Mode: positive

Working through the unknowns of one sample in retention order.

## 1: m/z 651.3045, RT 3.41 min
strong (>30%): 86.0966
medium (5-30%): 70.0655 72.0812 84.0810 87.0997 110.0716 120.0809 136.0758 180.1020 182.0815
Best ion formula, uncertain: C34H43N4O9+. This ion alone may not settle the call. Confidence 0.55.
Assigned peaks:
- 182.0815: C9H12NO3+
- 180.1020: C10H14NO2+
- 136.0758: C8H10NO+
- 120.0809: C8H10N+
- 110.0716: C5H8N3+
- 86.0966: C5H12N+
- 84.0810: C5H10N+
- 72.0812: C4H10N+
- 70.0655: C4H8N+

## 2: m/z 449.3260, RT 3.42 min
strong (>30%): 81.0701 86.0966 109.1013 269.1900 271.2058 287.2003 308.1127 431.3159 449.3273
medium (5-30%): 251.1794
Losses from the precursor: H2O to 431.3159. Low-mass fragments fit 109.1013 C8H13+, 86.0966 C5H12N+, 81.0701 C6H9+. Commonly read as 86.0966 (leucine or isoleucine immonium), though other structures fit.

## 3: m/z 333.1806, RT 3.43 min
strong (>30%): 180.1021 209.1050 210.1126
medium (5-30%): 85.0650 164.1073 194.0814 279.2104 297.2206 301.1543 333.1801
Best ion formula, uncertain: C18H25N2O4+. Confidence 0.52.
Assigned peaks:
- 333.1801: C18H25N2O4+ precursor
- 301.1543: C17H21N2O3+ loss of CH4O
- 210.1126: C11H16NO3+ loss of C7H9NO
- 209.1050: C11H15NO3+•
- 194.0814: C10H12NO3+ loss of C8H13NO
- 180.1021: C10H14NO2+ loss of C8H11NO2
- 164.1073: C10H14NO+ loss of C8H11NO3
- 85.0650: C5H9O+
